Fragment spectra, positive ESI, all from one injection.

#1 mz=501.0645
325.032 100 C15H10NaO7+
501.064 17 C21H18NaO13+ (precursor)
334.958 10
199.021 7 C6H8NaO6+
334.922 7
345.201 4
198.161 4
335.016 4
152.866 4
89.878 4
62.044 3
53.897 3
Annotation?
Best ion formula, uncertain: C21H18NaO13+. A better scan would help confirm this. (p = 0.81). RT = 4.6 min

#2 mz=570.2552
177.091 100 C11H13O2+
193.086 66 C11H13O3+
221.118 27 C13H17O3+
361.164 27 C20H25O6+
181.086 9 C10H13O3+
317.139 6 C18H21O5+
343.154 6 C20H23O5+
167.071 6 C9H11O3+
195.101 6 C11H15O3+
189.091 6 C12H13O2+
373.165 5 C21H25O6+
285.113 4 C17H17O4+
253.005 3
419.930 3
341.139 3
424.387 3
What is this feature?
Tentatively COc1cc(C2Oc3c(OC)cc(CCCO)cc3C2COC2OC(CO)C(O)C(O)C2O)cc(OC)c1O or a related isomer (C27H36O12, [M+NH4]+). Class: 2-arylbenzofuran flavonoids. (p = 0.52). RT = 4.7 min.
Ranked candidates for C27H36O12 [M+NH4]+: COc1cc(C2Oc3c(OC)cc(CCCO)cc3C2COC2OC(CO)C(O)C(O)C2O)cc(OC)c1O (0.25); not listed (0.75)

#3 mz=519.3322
473.326 100 C29H45O5+ loss of CH2O2
219.138 74 C14H19O2+
209.154 45 C13H21O2+
299.061 37
191.143 33 C13H19O+
221.154 32 C14H21O2+
173.133 24 C13H17+
203.143 24 C14H19O+
437.306 22 C29H41O3+ loss of CH6O4
175.148 18 C13H19+
519.330 15 C30H47O7+ (precursor)
455.318 14 C29H43O4+ loss of CH2O2 + H2O
501.317 14
185.132 14 C14H17+
334.955 13
334.918 13
201.128 10 C14H17O+
205.160 10
219.174 9 C15H23O+
163.148 8 C12H19+
82.938 8
167.055 8 C5H11O6+
162.114 7
105.070 7 C8H9+
73.943 6
Identity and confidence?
Tentatively CC1(C)CCC2(C(=O)O)CCC3(C)C(=CCC4C5(C)CC(O)C(O)C(C)(C(=O)O)C5CCC43C)C2C1O or a related isomer (C30H46O7, [M+H]+). (p = 0.55). RT = 4.7 min

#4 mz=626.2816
401.159 100 C22H25O7+
419.171 19 C22H27O8+
233.117 17 C14H17O3+
334.942 14
219.101 9 C13H15O3+
334.902 8
403.173 8
369.136 6
338.865 5
410.232 5 C25H32NO4+
345.179 5
231.099 5
82.933 4
84.921 4
What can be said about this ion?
Likely formula C30H40O13 ([M+NH4]+, ion C30H44NO13+). Class: Lignan glycosides. A better scan would help confirm this. (p = 0.91). RT = 4.7 min

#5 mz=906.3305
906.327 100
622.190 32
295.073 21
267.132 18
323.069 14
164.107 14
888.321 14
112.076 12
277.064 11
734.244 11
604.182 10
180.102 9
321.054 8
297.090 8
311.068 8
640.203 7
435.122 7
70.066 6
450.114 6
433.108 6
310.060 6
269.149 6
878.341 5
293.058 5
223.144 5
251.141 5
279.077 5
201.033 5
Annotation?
Precursor loses H2O to 888.321. Small ions: 112.076 C6H10NO+, 70.066 C4H8N+. Often a marker: 70.066 (proline immonium); isomers are possible. RT = 4.8 min

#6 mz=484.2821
171.149 100 C9H19N2O+
318.217 78 C18H28N3O2+
336.228 74 C18H30N3O3+
100.076 54 C5H10NO+
385.212 25 C22H29N2O4+ loss of C5H9NO
484.282 23 C27H38N3O5+ (precursor)
334.953 22
220.133 17 C13H18NO2+
237.161 15 C13H21N2O2+
206.117 12 C12H16NO2+
319.202 11 C18H27N2O3+
100.112 9 C6H14N+
72.081 8 C4H10N+
264.221 7
277.191 7 C16H25N2O2+
425.246 7 C25H33N2O4+ loss of C2H5NO
253.110 6
54.033 5
195.035 5
Which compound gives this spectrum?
Tentatively CC(=O)NCCCCN(CCCNC(=O)CCc1ccc(O)cc1)C(=O)CCc1ccc(O)cc1 or a related isomer (C27H37N3O5, [M+H]+). (p = 0.51). RT = 4.9 min.
Ranked candidates for C27H37N3O5 [M+H]+: CC(=O)NCCCCN(CCCNC(=O)CCc1ccc(O)cc1)C(=O)CCc1ccc(O)cc1 (0.35); not listed (0.65)

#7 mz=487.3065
219.138 100 C14H19O2+
205.122 85 C13H17O2+
189.127 34 C13H17O+
187.113 34 C13H15O+
487.304 33 C29H43O6+ (precursor)
469.296 33 C29H41O5+ loss of H2O
149.060 27 C9H9O2+
173.132 25 C13H17+
334.977 21
201.127 21 C14H17O+
397.238 19 C25H33O4+ loss of C4H10O2
105.071 17 C8H9+
334.937 14
403.263 14 C28H35O2+ loss of CH8O4
175.111 13 C12H15O+
433.271 12
421.273 12 C28H37O3+ loss of CH6O3
147.081 11 C10H11O+
99.081 11 C6H11O+
235.132 10
217.122 10 C14H17O2+
423.450 9
451.286 8 C29H39O4+ loss of 2 H2O
82.932 8
171.118 8 C13H15+
125.060 8 C7H9O2+
335.076 8
436.902 8
What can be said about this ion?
Best ion formula, uncertain: C29H43O6+. (p = 0.83). RT = 5.0 min

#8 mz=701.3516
701.350 100 C36H54NaO12+ (precursor)
539.297 66 C30H44NaO7+
491.276 12 C29H40NaO5+
653.333 11 C35H50NaO10+ loss of CH4O2
671.336 9
629.406 4
404.220 4
185.042 4 C6H10NaO5+
Which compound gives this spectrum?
Best ion formula, uncertain: C36H54NaO12+. (p = 0.83). RT = 5.0 min

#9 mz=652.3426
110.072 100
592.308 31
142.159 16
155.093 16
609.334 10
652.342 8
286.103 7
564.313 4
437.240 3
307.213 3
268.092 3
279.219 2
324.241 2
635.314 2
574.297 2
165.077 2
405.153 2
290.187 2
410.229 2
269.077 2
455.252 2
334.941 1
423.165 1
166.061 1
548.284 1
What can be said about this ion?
Small ions: 155.093 C6H11N4O+, 142.159 C9H20N+. RT = 5.1 min

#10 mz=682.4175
457.331 100 C29H45O4+
421.309 27
467.316 22
403.300 11
439.321 10 C29H43O3+
391.297 6
281.189 6 C20H25O+
201.164 6 C15H21+
187.147 5 C14H19+
173.133 5 C13H17+
271.205 5 C19H27O+
437.304 5
449.306 5
385.278 5
409.311 4 C28H41O2+
503.338 4 C30H47O6+
299.200 4
121.101 3
317.211 3
203.143 3
181.122 3
180.087 3
451.423 3
153.128 3
560.200 3
269.190 3
107.085 3
218.964 3
What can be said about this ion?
Tentatively Ilexsaponin A1, CC1CCC2(C(=O)OC3OC(CO)C(O)C(O)C3O)CCC3(C)C(=CCC4C5(C)CCC(O)C(C)(C(=O)O)C5CCC43C)C2C1(C)O or a related isomer (C36H56O11, [M+NH4]+). (p = 0.58). RT = 5.2 min

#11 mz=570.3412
184.073 100 C5H15NO4P+
104.107 96 C5H14NO+
552.332 15 C26H51NO9P+ loss of H2O
570.344 14 C26H53NO10P+ (precursor)
534.320 14 C26H49NO8P+ loss of 2 H2O
452.239 14 C20H39NO8P+
412.211 8 C17H35NO8P+
334.970 7
86.097 5 C5H12N+
334.929 4
516.313 3
258.110 3
470.486 3
315.674 3
423.436 3
82.931 2
539.989 2
What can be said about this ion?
A weak lead: LPC 18:1;O3, C26H52NO10P, [M+H]+. (p = 0.94). RT = 5.2 min

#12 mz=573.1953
573.194 100 C27H34NaO12+ (precursor)
371.149 43 C21H23O6+
393.129 31 C21H22NaO6+
339.122 22
362.112 11 C20H19NaO5+•
334.959 10
395.147 6 C21H24NaO6+
201.037 5 C6H10NaO6+
423.479 5
82.928 5
335.109 4 C15H20NaO7+
335.014 4
340.865 3
90.071 3
68.922 3
Which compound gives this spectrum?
Best ion formula, uncertain: C27H34NaO12+. (p = 0.69). RT = 5.2 min.
Ranked candidates for C27H34O12 [M+Na]+: Dehydroborapetoside B, COC(=O)C1=CC(O)CC2C3(C)CC(c4ccoc4)OC(=O)C3=CC(OC3OC(CO)C(O)C(O)C3O)C12C (0.35); COc1cc(-c2oc3c(OC)cc(CCCO)cc3c2COC2OC(CO)C(O)C(O)C2O)cc(OC)c1O (0.04); not listed (0.61)

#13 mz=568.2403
371.149 100 C21H23O6+
339.123 44
334.965 10
184.074 10
104.107 5
559.319 3
526.455 3
473.538 3
214.924 3
257.248 3
66.984 2
68.086 2
63.922 2
Identity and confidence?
Best ion formula, uncertain: C27H38NO12+. (p = 0.64). RT = 5.2 min

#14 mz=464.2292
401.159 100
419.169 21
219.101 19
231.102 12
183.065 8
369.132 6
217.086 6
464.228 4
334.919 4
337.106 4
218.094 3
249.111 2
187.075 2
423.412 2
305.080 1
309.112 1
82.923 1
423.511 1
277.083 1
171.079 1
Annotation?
Ranked ion formulas (unconfirmed): C24H34NO8+ (score 0.36, explains 75%). RT = 5.4 min

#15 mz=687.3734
687.372 100 C38H55O11+ (precursor)
525.320 32 C32H45O6+
334.968 17
334.927 11
552.374 5
139.911 5
198.977 5
68.058 4
Annotation?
Best ion formula, uncertain: C38H55O11+. A better scan would help confirm this. (p = 0.75). RT = 5.4 min

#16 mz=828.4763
145.049 100 C6H9O4+
85.029 74 C4H5O2+
469.332 56 C30H45O4+
191.179 39 C14H23+
163.060 39 C6H11O5+
127.039 33 C6H7O3+
97.029 20 C5H5O2+
441.336 19 C29H45O3+
423.325 15 C29H43O2+
325.112 13 C12H21O10+
342.139 11 C12H24NO10+
279.159 10 C16H23O4+
203.180 8 C15H23+
180.086 8 C6H14NO5+
205.195 8 C15H25+
149.133 7 C11H17+
261.149 7 C16H21O3+
163.148 7 C12H19+
135.116 6 C10H15+
233.153 6 C15H21O2+
69.034 6 C4H5O+
395.330 6 C28H43O+
277.145 5 C16H21O4+
109.029 5 C6H5O2+
109.102 5 C8H13+
217.195 5 C16H25+
77.906 5
353.321 5 C26H41+
Which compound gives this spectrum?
Likely formula C42H66O15 ([M+NH4]+, ion C42H70NO15+). (p = 0.82). RT = 5.5 min

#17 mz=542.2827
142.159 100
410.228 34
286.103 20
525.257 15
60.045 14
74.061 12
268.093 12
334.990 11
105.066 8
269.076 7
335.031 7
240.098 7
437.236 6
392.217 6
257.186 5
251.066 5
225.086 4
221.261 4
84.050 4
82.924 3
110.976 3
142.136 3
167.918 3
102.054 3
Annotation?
Precursor loses NH3 to 525.257. Small ions: 142.159 C9H20N+, 105.066 C3H9N2O2+, 74.061 C3H8NO+, 60.045 C2H6NO+. Ranked ion formulas (unconfirmed): C27H41N3NaO7+ (score 0.11, explains 78%). RT = 5.8 min

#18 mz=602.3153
142.159 100
410.228 61
525.256 34 C26H39NO10+•
286.103 27
268.093 22
438.224 19 C23H34O8+•
437.240 17 C20H37O10+
524.272 16 C23H42NO12+ loss of C6H6
455.250 16 C20H39O11+
105.066 16
60.045 15
269.077 15
542.283 14
392.218 11 C22H32O6+•
251.066 9
257.186 9
480.245 9 C21H38NO11+
498.254 8 C21H40NO12+
497.258 8 C22H41O12+
373.135 8 C13H25O12+
507.244 7 C23H39O12+ loss of C6H9N
355.125 6 C13H23O11+
479.250 6 C22H39O11+
225.051 5
311.098 5 C11H19O10+
274.212 5
329.109 4 C11H21O11+
74.061 4
Annotation?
Best ion formula, uncertain: C29H48NO12+. A better scan would help confirm this. (p = 0.51). RT = 5.8 min

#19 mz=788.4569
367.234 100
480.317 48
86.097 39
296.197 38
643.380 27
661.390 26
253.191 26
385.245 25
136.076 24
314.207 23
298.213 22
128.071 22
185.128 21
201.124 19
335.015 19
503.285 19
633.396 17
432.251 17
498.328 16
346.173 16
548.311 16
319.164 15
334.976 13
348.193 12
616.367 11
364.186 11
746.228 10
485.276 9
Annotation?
Small ions: 136.076 C8H10NO+, 128.071 C6H10NO2+, 86.097 C5H12N+. Often a marker: 136.076 (tyrosine immonium), 86.097 (leucine or isoleucine immonium); isomers are possible. RT = 5.8 min

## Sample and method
Organism or sample type: Arctostaphylos uva-ursi
MS platform: Orbitrap Fusion
Material: stem
Setting: botanical garden, adult live plants
Dataset: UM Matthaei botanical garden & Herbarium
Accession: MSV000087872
